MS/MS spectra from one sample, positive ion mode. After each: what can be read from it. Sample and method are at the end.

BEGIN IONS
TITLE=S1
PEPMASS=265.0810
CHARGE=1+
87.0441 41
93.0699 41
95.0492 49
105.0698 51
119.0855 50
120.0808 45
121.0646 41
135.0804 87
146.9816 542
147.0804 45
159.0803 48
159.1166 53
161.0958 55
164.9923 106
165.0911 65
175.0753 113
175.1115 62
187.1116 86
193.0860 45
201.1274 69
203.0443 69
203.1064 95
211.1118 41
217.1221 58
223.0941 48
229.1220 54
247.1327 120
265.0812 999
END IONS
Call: The ion is C8H19NaO6P+. This scan alone may not settle the call. Eluted at 71 s.

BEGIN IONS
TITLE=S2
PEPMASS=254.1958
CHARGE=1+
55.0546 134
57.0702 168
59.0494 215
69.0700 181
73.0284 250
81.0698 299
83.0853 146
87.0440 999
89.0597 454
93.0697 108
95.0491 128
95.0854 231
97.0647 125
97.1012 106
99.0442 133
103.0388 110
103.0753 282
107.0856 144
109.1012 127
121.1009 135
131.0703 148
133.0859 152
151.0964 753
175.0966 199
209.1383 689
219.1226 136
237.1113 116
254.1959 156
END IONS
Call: Ion C11H28NO5+, likely [M+NH4]+ of C11H24O5; structure open. This scan alone may not settle the call. Eluted at 72 s.
Fragment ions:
- m/z 254.1959 precursor
- m/z 209.1383 C9H21O5+
- m/z 151.0964 C6H15O4+
- m/z 133.0859 C6H13O3+
- m/z 131.0703 C6H11O3+
- m/z 121.1009 C9H13+
- m/z 109.1012 C8H13+
- m/z 107.0856 C8H11+
- m/z 103.0753 C5H11O2+
- m/z 103.0388 C4H7O3+
- m/z 99.0442 C5H7O2+
- m/z 97.1012 C7H13+
- m/z 97.0647 C6H9O+
- m/z 95.0854 C7H11+
- m/z 95.0491 C6H7O+
- m/z 93.0697 C7H9+
- m/z 89.0597 C4H9O2+
- m/z 87.0440 C4H7O2+
- m/z 83.0853 C6H11+
- m/z 81.0698 C6H9+
- m/z 73.0284 C3H5O2+
- m/z 69.0700 C5H9+
- m/z 59.0494 C3H7O+
- m/z 57.0702 C4H9+
- m/z 55.0546 C4H7+

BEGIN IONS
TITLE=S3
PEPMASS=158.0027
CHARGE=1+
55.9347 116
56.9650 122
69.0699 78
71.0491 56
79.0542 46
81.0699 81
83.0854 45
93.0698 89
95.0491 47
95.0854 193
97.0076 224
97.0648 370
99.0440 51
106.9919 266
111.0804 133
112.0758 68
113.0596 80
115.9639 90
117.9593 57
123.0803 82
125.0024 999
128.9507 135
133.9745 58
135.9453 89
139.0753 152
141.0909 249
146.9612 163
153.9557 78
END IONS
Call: Unknown. Eluted at 72 s.

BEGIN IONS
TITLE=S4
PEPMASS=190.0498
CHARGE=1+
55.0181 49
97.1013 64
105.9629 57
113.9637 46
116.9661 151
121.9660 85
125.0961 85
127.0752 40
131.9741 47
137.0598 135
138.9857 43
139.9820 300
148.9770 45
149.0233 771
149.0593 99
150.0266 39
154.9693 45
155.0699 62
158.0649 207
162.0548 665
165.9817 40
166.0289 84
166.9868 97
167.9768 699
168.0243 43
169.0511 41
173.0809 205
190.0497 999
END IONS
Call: The ion is C10H8NO3+. Another ion of the same compound would help confirm this. Eluted at 73 s.

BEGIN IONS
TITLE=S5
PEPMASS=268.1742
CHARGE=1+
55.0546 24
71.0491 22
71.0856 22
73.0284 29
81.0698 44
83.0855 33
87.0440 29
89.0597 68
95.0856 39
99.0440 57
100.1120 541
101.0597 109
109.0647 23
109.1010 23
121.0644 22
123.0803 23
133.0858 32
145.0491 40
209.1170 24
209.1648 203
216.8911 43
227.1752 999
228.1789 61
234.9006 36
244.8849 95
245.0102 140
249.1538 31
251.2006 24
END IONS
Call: Fragments with one fitting formula: 100.1120 C6H14N+, 89.0597 C4H9O2+. Eluted at 74 s.

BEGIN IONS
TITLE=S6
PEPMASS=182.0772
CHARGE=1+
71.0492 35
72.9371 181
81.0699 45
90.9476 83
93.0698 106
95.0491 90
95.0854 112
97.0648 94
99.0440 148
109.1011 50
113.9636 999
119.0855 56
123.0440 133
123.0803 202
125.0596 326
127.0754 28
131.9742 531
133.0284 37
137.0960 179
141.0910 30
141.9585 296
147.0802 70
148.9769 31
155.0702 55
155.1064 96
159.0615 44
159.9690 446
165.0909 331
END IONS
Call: Fragments with one fitting formula: 137.0960 C9H13O+, 123.0803 C8H11O+, 119.0855 C9H11+, 99.0440 C5H7O2+, 97.0648 C6H9O+. Eluted at 74 s.

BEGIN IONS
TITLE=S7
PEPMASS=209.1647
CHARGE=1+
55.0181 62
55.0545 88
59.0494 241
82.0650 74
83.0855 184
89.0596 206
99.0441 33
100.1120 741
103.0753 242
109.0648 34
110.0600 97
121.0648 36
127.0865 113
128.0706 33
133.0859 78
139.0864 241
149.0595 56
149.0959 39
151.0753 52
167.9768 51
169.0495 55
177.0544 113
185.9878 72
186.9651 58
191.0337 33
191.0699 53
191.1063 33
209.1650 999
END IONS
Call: Tentative composition C12H21N2O+. Eluted at 75 s.
Fragment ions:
- m/z 209.1650 precursor
- m/z 149.0959 C10H13O+
- m/z 139.0864 C7H11N2O+
- m/z 127.0865 C6H11N2O+
- m/z 121.0648 C8H9O+
- m/z 110.0600 C6H8NO+
- m/z 109.0648 C7H9O+
- m/z 100.1120 C6H14N+
- m/z 83.0855 C6H11+
- m/z 82.0650 C5H8N+
- m/z 59.0494 C3H7O+
- m/z 55.0545 C4H7+
- m/z 55.0181 C3H3O+

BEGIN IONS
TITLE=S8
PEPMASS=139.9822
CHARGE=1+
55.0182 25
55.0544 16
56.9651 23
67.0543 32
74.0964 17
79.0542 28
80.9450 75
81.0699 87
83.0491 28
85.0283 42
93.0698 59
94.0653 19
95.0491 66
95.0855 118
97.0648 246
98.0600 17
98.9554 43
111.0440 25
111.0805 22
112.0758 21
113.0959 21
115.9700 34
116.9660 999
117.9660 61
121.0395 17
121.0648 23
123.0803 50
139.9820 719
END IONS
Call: Not annotated. Eluted at 76 s.

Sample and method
Source given for the study: built environment
Instrument: Q Exactive
Material: cloth surface swab
Method: C18 positive ESI Q Exactive Plus
Setting: research building
Surface location: floor_lab
Extract: 50% ethanol
Project: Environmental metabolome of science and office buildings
